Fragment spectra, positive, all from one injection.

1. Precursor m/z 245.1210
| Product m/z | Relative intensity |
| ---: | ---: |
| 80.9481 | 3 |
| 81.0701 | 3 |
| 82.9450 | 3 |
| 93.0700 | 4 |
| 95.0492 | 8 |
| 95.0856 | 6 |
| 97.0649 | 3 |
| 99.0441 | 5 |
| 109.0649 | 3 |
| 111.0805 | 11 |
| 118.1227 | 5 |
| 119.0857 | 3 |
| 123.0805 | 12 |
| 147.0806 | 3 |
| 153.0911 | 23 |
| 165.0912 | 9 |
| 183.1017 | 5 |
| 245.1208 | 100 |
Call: Low-mass fragments fit 153.0911 C9H13O2+, 111.0805 C7H11O+, 109.0649 C7H9O+, 99.0441 C5H7O2+, 97.0649 C6H9O+, 95.0856 C7H11+, 95.0492 C6H7O+, 93.0700 C7H9+, 81.0701 C6H9+. Retention 0.7 min.

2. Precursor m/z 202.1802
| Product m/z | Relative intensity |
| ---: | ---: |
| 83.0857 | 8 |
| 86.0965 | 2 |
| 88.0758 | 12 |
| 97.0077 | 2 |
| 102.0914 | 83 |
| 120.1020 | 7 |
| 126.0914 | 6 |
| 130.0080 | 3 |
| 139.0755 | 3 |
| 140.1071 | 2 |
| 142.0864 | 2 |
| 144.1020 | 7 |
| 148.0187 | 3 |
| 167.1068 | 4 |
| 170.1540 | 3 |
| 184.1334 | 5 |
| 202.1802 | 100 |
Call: C11H24NO2+; most likely C11H23NO2 as [M+H]+. No structure assigned. Retention 0.7 min.
Peaks:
  202.1802 C11H24NO2+ precursor
  144.1020 C7H14NO2+ (loss of C4H10)
  120.1020 C5H14NO2+ (loss of C6H10)
  102.0914 C5H12NO+ (loss of C6H12O)
  88.0758 C4H10NO+ (loss of C7H14O)
  83.0857 C6H11+ (loss of C5H13NO2)

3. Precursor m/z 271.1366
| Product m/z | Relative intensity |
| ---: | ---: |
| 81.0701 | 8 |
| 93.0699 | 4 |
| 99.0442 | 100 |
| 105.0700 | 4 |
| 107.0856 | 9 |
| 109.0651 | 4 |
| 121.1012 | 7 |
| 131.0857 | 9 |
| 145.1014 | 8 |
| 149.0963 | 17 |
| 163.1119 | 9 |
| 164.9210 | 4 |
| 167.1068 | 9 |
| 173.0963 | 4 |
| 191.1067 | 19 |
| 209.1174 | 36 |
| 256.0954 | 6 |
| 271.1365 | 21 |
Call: Tentative formulas, best first: C14H23O3S+ (93% of fragment height). If C14H23O3S+: fragment formulas: 209.1174 C12H17O3+, 191.1067 C12H15O2+, 167.1068 C10H15O2+, 163.1119 C11H15O+, 145.1014 C11H13+, 131.0857 C10H11+, 107.0856 C8H11+, 99.0442 C5H7O2+, 93.0699 C7H9+, 81.0701 C6H9+. Retention 0.7 min.

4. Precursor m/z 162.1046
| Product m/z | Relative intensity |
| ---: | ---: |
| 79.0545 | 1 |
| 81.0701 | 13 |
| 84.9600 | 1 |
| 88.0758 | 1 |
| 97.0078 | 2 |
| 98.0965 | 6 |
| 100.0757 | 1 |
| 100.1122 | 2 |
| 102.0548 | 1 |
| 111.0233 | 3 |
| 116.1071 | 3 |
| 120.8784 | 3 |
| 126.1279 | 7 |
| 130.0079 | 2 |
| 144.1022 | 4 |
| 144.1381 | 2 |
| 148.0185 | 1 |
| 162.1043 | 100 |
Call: C8H17ClN+; most likely C8H16ClN as [M+H]+. No structure assigned. A better scan would help confirm this. Retention 0.7 min.
Peaks:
  162.1043 C8H17ClN+ precursor
  126.1279 C8H16N+ (loss of HCl)
  100.1122 C6H14N+ (loss of C2H3Cl)
  98.0965 C6H12N+ (loss of C2H5Cl)
  81.0701 C6H9+ (loss of C2H8ClN)

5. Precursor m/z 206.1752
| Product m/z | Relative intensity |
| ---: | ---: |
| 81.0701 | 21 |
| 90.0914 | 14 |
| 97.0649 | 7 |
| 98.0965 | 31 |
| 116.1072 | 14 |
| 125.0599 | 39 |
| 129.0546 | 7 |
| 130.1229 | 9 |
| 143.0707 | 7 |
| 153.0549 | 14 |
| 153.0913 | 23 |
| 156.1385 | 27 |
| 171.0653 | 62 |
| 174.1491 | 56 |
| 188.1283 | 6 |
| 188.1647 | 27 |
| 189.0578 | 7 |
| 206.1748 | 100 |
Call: C10H24NO3+; most likely C10H23NO3 as [M+H]+. No structure assigned. Retention 1.0 min.
Peaks:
  206.1748 C10H24NO3+ precursor
  188.1647 C10H22NO2+ (loss of H2O)
  174.1491 C9H20NO2+ (loss of CH4O)
  156.1385 C9H18NO+ (loss of CH6O2)
  130.1229 C7H16NO+ (loss of C3H8O2)
  116.1072 C6H14NO+ (loss of C4H10O2)
  98.0965 C6H12N+ (loss of C4H12O3)
  97.0649 C6H9O+ (loss of C4H15NO2)
  90.0914 C4H12NO+ (loss of C6H12O2)
  81.0701 C6H9+ (loss of C4H15NO3)

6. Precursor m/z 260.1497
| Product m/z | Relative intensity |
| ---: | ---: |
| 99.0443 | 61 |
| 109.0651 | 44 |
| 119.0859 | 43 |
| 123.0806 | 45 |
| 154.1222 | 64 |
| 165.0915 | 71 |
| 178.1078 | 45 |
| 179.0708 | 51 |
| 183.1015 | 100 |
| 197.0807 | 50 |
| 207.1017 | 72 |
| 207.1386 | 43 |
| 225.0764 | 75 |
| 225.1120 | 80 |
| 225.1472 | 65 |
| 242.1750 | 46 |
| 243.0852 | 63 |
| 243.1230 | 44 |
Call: Best ion formula, uncertain: C12H22NO5+. Retention 1.6 min.
Peaks:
  243.1230 C12H19O5+ (loss of NH3)
  225.1120 C12H17O4+ (loss of H2O + NH3)
  207.1017 C12H15O3+ (loss of 2 H2O + NH3)
  197.0807 C10H13O4+ (loss of C2H9NO)
  183.1015 C10H15O3+ (loss of C2H7NO2)
  179.0708 C10H11O3+ (loss of C2H11NO2)
  178.1078 C7H16NO4+ (loss of C5H6O)
  165.0915 C10H13O2+ (loss of C2H9NO3)
  154.1222 C9H16NO+ (loss of C3H6O4)
  119.0859 C9H11+ (loss of C3H11NO5)
  109.0651 C7H9O+ (loss of C5H13NO4)
  99.0443 C5H7O2+ (loss of C7H15NO3)

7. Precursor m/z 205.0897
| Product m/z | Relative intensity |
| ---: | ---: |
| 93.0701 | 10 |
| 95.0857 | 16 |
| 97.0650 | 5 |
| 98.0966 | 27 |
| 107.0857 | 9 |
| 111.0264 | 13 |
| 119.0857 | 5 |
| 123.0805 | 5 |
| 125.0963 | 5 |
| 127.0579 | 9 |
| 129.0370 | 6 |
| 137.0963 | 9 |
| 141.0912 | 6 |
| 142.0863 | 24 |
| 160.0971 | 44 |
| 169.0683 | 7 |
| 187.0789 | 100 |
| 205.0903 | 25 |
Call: Best ion formula, uncertain: C9H17O3S+. A better scan would help confirm this. Retention 1.6 min.
Peaks:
  205.0903 C9H17O3S+ precursor
  187.0789 C9H15O2S+ (loss of H2O)
  169.0683 C9H13OS+ (loss of 2 H2O)
  141.0912 C8H13O2+ (loss of CH4OS)
  137.0963 C9H13O+ (loss of H4O2S)
  129.0370 C6H9OS+ (loss of C3H8O2)
  127.0579 C7H11S+ (loss of C2H6O3)
  125.0963 C8H13O+ (loss of CH4O2S)
  119.0857 C9H11+ (loss of H6O3S)
  111.0264 C6H7S+ (loss of C3H10O3)
  107.0857 C8H11+ (loss of CH6O3S)
  97.0650 C6H9O+ (loss of C3H8O2S)
  95.0857 C7H11+ (loss of C2H6O3S)
  93.0701 C7H9+ (loss of C2H8O3S)

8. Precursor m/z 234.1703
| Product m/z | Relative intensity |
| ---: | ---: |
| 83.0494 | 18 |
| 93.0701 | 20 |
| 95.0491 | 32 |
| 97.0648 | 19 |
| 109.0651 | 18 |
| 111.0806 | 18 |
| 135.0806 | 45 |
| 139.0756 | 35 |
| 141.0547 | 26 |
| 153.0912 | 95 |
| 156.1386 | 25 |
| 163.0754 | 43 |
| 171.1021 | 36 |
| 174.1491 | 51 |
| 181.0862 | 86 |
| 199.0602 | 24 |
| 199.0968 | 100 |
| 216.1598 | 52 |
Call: C11H24NO4+; most likely C11H23NO4 as [M+H]+. No structure assigned. Retention 1.7 min.
Peaks:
  216.1598 C11H22NO3+ (loss of H2O)
  174.1491 C9H20NO2+ (loss of C2H4O2)
  171.1021 C9H15O3+ (loss of C2H9NO)
  156.1386 C9H18NO+ (loss of C2H6O3)
  153.0912 C9H13O2+ (loss of C2H11NO2)
  139.0756 C8H11O2+ (loss of C3H13NO2)
  111.0806 C7H11O+ (loss of C4H13NO3)
  109.0651 C7H9O+ (loss of C4H15NO3)
  97.0648 C6H9O+ (loss of C5H15NO3)
  95.0491 C6H7O+ (loss of C5H17NO3)
  93.0701 C7H9+ (loss of C4H15NO4)
  83.0494 C5H7O+ (loss of C6H17NO3)

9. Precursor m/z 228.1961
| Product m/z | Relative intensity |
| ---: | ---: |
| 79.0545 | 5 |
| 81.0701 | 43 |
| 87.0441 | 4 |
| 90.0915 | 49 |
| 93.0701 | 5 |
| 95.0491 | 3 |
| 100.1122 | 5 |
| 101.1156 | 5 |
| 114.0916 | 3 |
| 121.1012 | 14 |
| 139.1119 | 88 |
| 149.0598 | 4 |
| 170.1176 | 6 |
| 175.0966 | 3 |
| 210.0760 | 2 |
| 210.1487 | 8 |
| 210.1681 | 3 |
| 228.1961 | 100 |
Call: C13H26NO2+; most likely C13H25NO2 as [M+H]+. No structure assigned. Retention 1.9 min.
Peaks:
  228.1961 C13H26NO2+ precursor
  170.1176 C9H16NO2+ (loss of C4H10)
  139.1119 C9H15O+ (loss of C4H11NO)
  100.1122 C6H14N+ (loss of C7H12O2)
  93.0701 C7H9+ (loss of C6H17NO2)
  90.0915 C4H12NO+ (loss of C9H14O)
  87.0441 C4H7O2+ (loss of C9H19N)
  81.0701 C6H9+ (loss of C7H17NO2)
  79.0545 C6H7+ (loss of C7H19NO2)

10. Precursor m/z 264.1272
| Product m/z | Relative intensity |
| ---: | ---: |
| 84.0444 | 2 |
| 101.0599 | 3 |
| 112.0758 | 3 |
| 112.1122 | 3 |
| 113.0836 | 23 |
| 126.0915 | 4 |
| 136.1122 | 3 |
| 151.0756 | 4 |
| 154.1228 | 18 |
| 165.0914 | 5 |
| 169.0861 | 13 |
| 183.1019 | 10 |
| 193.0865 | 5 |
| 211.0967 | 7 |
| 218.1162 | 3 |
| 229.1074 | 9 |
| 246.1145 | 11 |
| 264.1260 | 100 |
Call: Best ion formula, uncertain: C11H22NO4S+. A better scan would help confirm this. Retention 2.1 min.
Peaks:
  264.1260 C11H22NO4S+ precursor
  183.1019 C10H15O3+ (loss of CH7NOS)
  169.0861 C9H13O3+ (loss of C2H9NOS)
  165.0914 C10H13O2+ (loss of CH9NO2S)
  154.1228 C9H16NO+ (loss of C2H6O3S)
  151.0756 C9H11O2+ (loss of C2H11NO2S)
  136.1122 C9H14N+ (loss of C2H8O4S)
  126.0915 C7H12NO+ (loss of C4H10O3S)
  112.1122 C7H14N+ (loss of C4H8O4S)
  112.0758 C6H10NO+ (loss of C5H12O3S)
  101.0599 C5H9O2+ (loss of C6H13NO2S)
  84.0444 C4H6NO+ (loss of C7H16O3S)

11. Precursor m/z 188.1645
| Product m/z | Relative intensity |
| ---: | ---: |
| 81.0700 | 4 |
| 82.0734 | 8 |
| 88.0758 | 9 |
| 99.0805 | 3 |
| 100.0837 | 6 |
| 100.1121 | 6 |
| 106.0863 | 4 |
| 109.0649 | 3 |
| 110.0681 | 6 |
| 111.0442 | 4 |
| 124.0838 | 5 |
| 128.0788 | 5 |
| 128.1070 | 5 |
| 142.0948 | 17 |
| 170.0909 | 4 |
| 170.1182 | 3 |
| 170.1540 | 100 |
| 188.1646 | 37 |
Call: C10H22NO2+; most likely C10H21NO2 as [M+H]+. No structure assigned. Retention 2.1 min.
Peaks:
  188.1646 C10H22NO2+ precursor
  170.1540 C10H20NO+ (loss of H2O)
  128.1070 C7H14NO+ (loss of C3H8O)
  106.0863 C4H12NO2+ (loss of C6H10)
  100.1121 C6H14N+ (loss of C4H8O2)
  88.0758 C4H10NO+ (loss of C6H12O)
  81.0700 C6H9+ (loss of C4H13NO2)

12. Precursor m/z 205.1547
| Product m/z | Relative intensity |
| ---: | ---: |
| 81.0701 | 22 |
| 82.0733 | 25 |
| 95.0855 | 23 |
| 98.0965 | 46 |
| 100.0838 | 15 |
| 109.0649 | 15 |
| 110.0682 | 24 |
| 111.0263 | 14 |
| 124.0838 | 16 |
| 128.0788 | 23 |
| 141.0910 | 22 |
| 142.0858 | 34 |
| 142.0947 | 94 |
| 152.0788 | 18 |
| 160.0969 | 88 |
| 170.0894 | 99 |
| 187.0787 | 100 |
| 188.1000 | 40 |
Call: The ion is C9H21N2O3+. A better scan would help confirm this. Some main peaks are unassigned, so the spectrum may be mixed. Retention 2.1 min.

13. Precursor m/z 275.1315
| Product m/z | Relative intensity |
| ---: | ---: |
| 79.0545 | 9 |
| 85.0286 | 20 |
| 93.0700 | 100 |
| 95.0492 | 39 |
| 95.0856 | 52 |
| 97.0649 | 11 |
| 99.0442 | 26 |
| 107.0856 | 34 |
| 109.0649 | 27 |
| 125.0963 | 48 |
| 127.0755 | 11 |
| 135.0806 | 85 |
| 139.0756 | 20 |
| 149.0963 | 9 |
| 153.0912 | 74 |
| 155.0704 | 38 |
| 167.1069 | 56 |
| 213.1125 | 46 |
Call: Tentative formulas, best first: C13H23O4S+ (100% of fragment height). If right, neutral C13H22O4S, [M+H]+. If C13H23O4S+: fragment formulas: 213.1125 C11H17O4+, 167.1069 C10H15O2+, 155.0704 C8H11O3+, 153.0912 C9H13O2+, 139.0756 C8H11O2+, 127.0755 C7H11O2+, 125.0963 C8H13O+, 109.0649 C7H9O+, 107.0856 C8H11+, 99.0442 C5H7O2+, 97.0649 C6H9O+, 95.0856 C7H11+, 95.0492 C6H7O+, 93.0700 C7H9+, 85.0286 C4H5O2+, 79.0545 C6H7+. Retention 2.3 min.

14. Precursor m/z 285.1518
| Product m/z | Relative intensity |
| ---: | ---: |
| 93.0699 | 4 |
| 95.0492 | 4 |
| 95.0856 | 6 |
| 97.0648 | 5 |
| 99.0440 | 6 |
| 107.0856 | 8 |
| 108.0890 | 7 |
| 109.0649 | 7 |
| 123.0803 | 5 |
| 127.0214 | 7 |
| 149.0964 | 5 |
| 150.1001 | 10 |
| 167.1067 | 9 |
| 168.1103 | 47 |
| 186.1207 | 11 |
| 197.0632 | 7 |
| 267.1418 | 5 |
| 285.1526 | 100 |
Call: Precursor loses H2O to 267.1418. Low-mass fragments fit 167.1067 C10H15O2+, 109.0649 C7H9O+, 107.0856 C8H11+, 99.0440 C5H7O2+, 97.0648 C6H9O+, 95.0856 C7H11+, 95.0492 C6H7O+, 93.0699 C7H9+. Retention 2.4 min.

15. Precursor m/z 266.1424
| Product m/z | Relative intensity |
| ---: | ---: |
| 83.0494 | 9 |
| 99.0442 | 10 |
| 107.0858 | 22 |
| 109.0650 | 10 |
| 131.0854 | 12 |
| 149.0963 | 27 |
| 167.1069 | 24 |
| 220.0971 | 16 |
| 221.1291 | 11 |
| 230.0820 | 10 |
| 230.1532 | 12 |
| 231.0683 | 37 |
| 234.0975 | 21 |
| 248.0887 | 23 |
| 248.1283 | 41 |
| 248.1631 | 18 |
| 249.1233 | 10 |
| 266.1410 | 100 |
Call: Low-mass fragments fit 131.0854 C10H11+, 107.0858 C8H11+. Retention 2.4 min.

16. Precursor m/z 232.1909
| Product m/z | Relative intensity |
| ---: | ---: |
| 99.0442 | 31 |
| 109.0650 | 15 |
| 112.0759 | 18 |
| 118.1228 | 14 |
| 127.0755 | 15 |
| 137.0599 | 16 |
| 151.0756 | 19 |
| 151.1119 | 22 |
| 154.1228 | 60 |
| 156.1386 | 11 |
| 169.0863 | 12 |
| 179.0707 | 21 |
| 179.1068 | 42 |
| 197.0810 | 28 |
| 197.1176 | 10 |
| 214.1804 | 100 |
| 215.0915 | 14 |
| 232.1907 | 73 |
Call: C12H26NO3+; most likely C12H25NO3 as [M+H]+. No structure assigned. Retention 2.9 min.
Peaks:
  232.1907 C12H26NO3+ precursor
  214.1804 C12H24NO2+ (loss of H2O)
  156.1386 C9H18NO+ (loss of C3H8O2)
  154.1228 C9H16NO+ (loss of C3H10O2)
  151.1119 C10H15O+ (loss of C2H11NO2)
  127.0755 C7H11O2+ (loss of C5H15NO)
  118.1228 C6H16NO+ (loss of C6H10O2)
  112.0759 C6H10NO+ (loss of C6H16O2)
  109.0650 C7H9O+ (loss of C5H17NO2)
  99.0442 C5H7O2+ (loss of C7H19NO)

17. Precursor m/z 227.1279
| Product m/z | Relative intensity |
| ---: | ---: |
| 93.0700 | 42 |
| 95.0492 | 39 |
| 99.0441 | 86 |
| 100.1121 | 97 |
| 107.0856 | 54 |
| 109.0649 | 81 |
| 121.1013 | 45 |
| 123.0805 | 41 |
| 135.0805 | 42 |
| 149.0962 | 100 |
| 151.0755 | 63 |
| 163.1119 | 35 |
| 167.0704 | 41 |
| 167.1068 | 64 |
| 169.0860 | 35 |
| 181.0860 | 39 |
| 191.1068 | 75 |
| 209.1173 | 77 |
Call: C12H19O4+; most likely C12H18O4 as [M+H]+. No structure assigned. Retention 3.4 min.
Peaks:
  209.1173 C12H17O3+ (loss of H2O)
  191.1068 C12H15O2+ (loss of 2 H2O)
  181.0860 C10H13O3+ (loss of C2H6O)
  169.0860 C9H13O3+ (loss of C3H6O)
  167.1068 C10H15O2+ (loss of C2H4O2)
  167.0704 C9H11O3+ (loss of C3H8O)
  163.1119 C11H15O+ (loss of CH2O2 + H2O)
  151.0755 C9H11O2+ (loss of C3H8O2)
  109.0649 C7H9O+ (loss of C5H10O3)
  107.0856 C8H11+ (loss of C4H8O4)
  99.0441 C5H7O2+ (loss of C7H12O2)
  95.0492 C6H7O+ (loss of C6H12O3)
  93.0700 C7H9+ (loss of C5H10O4)

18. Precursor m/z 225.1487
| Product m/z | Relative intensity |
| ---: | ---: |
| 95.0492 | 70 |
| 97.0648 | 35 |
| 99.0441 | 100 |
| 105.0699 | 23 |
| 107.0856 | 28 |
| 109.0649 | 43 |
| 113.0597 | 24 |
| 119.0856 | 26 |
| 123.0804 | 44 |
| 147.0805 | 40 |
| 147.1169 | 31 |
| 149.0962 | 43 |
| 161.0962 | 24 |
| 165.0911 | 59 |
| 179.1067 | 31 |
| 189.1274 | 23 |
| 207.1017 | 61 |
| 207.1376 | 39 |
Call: C13H21O3+; most likely C13H20O3 as [M+H]+. No structure assigned. Retention 4.4 min.
Peaks:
  207.1376 C13H19O2+ (loss of H2O)
  189.1274 C13H17O+ (loss of 2 H2O)
  179.1067 C11H15O2+ (loss of C2H6O)
  165.0911 C10H13O2+ (loss of C3H8O)
  161.0962 C11H13O+ (loss of C2H8O2)
  147.1169 C11H15+ (loss of C2H6O3)
  147.0805 C10H11O+ (loss of C3H10O2)
  119.0856 C9H11+ (loss of C4H10O3)
  113.0597 C6H9O2+ (loss of C7H12O)
  109.0649 C7H9O+ (loss of C6H12O2)
  107.0856 C8H11+ (loss of C5H10O3)
  105.0699 C8H9+ (loss of C5H12O3)
  99.0441 C5H7O2+ (loss of C8H14O)
  97.0648 C6H9O+ (loss of C7H12O2)
  95.0492 C6H7O+ (loss of C7H14O2)

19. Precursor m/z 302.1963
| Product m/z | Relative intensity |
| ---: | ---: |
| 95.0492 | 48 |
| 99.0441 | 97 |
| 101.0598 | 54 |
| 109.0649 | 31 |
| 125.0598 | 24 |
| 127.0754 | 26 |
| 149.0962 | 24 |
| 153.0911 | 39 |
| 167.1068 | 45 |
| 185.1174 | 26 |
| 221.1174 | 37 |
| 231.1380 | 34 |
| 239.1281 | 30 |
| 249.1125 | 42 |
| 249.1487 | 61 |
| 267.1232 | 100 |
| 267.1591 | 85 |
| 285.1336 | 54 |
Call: C15H28NO5+; most likely C15H24O5 as [M+NH4]+. No structure assigned. Retention 4.6 min.
Peaks:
  267.1591 C15H23O4+ (loss of H2O + NH3)
  249.1487 C15H21O3+ (loss of 2 H2O + NH3)
  239.1281 C13H19O4+ (loss of C2H9NO)
  231.1380 C15H19O2+ (loss of H9NO3)
  221.1174 C13H17O3+ (loss of C2H11NO2)
  185.1174 C10H17O3+ (loss of C5H11NO2)
  167.1068 C10H15O2+ (loss of C5H13NO3)
  153.0911 C9H13O2+ (loss of C6H15NO3)
  127.0754 C7H11O2+ (loss of C8H17NO3)
  125.0598 C7H9O2+ (loss of C8H19NO3)
  109.0649 C7H9O+ (loss of C8H19NO4)
  101.0598 C5H9O2+
  99.0441 C5H7O2+
  95.0492 C6H7O+

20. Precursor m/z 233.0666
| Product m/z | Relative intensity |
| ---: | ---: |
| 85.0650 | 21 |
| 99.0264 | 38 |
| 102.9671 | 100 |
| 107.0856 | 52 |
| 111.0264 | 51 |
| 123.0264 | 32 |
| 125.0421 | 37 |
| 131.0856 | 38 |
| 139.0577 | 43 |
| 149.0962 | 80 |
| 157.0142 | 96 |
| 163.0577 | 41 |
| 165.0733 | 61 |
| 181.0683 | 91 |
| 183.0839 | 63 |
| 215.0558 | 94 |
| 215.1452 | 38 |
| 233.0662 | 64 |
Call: Best ion formula, uncertain: C10H17O2S2+. Retention 5.1 min.
Peaks:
  233.0662 C10H17O2S2+ precursor
  215.0558 C10H15OS2+ (loss of H2O)
  183.0839 C10H15OS+ (loss of H2OS)
  181.0683 C10H13OS+ (loss of H4OS)
  165.0733 C10H13S+ (loss of H4O2S)
  163.0577 C10H11S+ (loss of H6O2S)
  157.0142 C7H9S2+ (loss of C3H8O2)
  139.0577 C8H11S+ (loss of C2H6O2S)
  131.0856 C10H11+ (loss of H6O2S2)
  125.0421 C7H9S+ (loss of C3H8O2S)
  123.0264 C7H7S+ (loss of C3H10O2S)
  111.0264 C6H7S+ (loss of C4H10O2S)
  107.0856 C8H11+ (loss of C2H6O2S2)
  102.9671 C3H3S2+ (loss of C7H14O2)
  99.0264 C5H7S+ (loss of C5H10O2S)
  85.0650 C5H9O+ (loss of C5H8OS2)

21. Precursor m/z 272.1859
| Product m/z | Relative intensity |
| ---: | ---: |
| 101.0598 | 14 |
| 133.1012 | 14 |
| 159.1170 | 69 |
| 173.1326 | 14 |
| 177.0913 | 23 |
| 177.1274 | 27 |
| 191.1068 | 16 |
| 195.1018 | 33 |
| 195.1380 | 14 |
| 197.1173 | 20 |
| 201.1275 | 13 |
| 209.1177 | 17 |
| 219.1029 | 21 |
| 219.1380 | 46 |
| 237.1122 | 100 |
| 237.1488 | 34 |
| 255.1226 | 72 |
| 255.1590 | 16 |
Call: C14H26NO4+; most likely C14H22O4 as [M+NH4]+. No structure assigned. Retention 5.3 min.
Peaks:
  255.1590 C14H23O4+ (loss of NH3)
  237.1488 C14H21O3+ (loss of H2O + NH3)
  219.1380 C14H19O2+ (loss of 2 H2O + NH3)
  209.1177 C12H17O3+ (loss of C2H9NO)
  201.1275 C14H17O+ (loss of H9NO3)
  197.1173 C11H17O3+ (loss of C3H9NO)
  195.1380 C12H19O2+ (loss of C2H7NO2)
  195.1018 C11H15O3+ (loss of C3H11NO)
  191.1068 C12H15O2+ (loss of C2H11NO2)
  177.1274 C12H17O+ (loss of C2H9NO3)
  177.0913 C11H13O2+ (loss of C3H13NO2)
  173.1326 C13H17+ (loss of CH9NO4)
  159.1170 C12H15+ (loss of C2H11NO4)
  101.0598 C5H9O2+ (loss of C9H17NO2)

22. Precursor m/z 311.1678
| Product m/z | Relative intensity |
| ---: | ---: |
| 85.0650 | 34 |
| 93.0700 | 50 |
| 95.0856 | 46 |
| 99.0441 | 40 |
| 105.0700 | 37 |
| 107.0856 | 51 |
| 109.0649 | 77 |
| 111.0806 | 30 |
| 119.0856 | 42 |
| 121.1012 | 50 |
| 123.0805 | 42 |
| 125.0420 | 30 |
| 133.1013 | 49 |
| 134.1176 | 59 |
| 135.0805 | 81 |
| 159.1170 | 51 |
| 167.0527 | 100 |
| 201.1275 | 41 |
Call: Low-mass fragments fit 159.1170 C12H15+, 134.1176 C6H16NO2+, 119.0856 C9H11+, 111.0806 C7H11O+, 109.0649 C7H9O+, 107.0856 C8H11+, 105.0700 C8H9+, 99.0441 C5H7O2+, 95.0856 C7H11+, 93.0700 C7H9+, 85.0650 C5H9O+. Retention 6.4 min.

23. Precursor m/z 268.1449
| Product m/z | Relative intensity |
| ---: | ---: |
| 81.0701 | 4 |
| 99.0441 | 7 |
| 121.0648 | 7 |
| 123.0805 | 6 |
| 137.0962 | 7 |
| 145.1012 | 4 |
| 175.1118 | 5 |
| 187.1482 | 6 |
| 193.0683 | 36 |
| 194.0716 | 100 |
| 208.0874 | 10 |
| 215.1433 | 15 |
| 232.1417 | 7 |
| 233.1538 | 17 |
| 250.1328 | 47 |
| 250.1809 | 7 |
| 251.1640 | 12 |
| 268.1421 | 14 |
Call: Best ion formula, uncertain: C16H18N3O+. Retention 7.3 min.

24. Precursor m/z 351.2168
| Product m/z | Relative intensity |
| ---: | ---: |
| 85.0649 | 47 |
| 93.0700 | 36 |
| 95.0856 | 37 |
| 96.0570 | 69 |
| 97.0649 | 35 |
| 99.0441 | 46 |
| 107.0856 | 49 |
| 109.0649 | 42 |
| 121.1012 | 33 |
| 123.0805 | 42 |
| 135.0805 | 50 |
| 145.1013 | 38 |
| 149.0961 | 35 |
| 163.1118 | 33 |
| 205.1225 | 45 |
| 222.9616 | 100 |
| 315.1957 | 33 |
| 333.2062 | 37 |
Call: The ion is C20H31O5+. Retention 7.9 min.
Peaks:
  333.2062 C20H29O4+ (loss of H2O)
  315.1957 C20H27O3+ (loss of 2 H2O)
  205.1225 C13H17O2+ (loss of C7H14O3)
  163.1118 C11H15O+ (loss of C9H16O4)
  145.1013 C11H13+
  109.0649 C7H9O+
  107.0856 C8H11+
  99.0441 C5H7O2+
  97.0649 C6H9O+
  95.0856 C7H11+
  93.0700 C7H9+
  85.0649 C5H9O+

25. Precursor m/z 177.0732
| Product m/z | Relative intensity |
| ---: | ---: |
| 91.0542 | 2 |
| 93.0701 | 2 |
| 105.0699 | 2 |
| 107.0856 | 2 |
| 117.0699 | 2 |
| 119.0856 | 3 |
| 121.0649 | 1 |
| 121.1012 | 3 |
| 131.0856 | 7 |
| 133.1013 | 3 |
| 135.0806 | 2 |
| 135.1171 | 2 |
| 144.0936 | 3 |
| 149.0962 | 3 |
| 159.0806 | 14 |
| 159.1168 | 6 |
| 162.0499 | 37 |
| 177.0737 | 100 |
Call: Best ion formula, uncertain: C11H13S+. Possibly formed in the source. Retention 8.0 min.
Peaks:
  177.0737 C11H13S+ precursor
  162.0499 C10H10S+•
  131.0856 C10H11+ (loss of CH2S)
  119.0856 C9H11+ (loss of C2H2S)
  117.0699 C9H9+ (loss of C2H4S)
  107.0856 C8H11+ (loss of C3H2S)
  105.0699 C8H9+ (loss of C3H4S)
  93.0701 C7H9+ (loss of C4H4S)
  91.0542 C7H7+ (loss of C4H6S)

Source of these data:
Source given for the study: environmental samples
Acquired on: Q Exactive
Study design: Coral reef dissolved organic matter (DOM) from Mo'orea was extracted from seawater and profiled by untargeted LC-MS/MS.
Material: seawater DOM (PPL extract)
Setting: coral reef, Mo'orea
Method: Q Exactive LC-MS/MS, PPL extract
Data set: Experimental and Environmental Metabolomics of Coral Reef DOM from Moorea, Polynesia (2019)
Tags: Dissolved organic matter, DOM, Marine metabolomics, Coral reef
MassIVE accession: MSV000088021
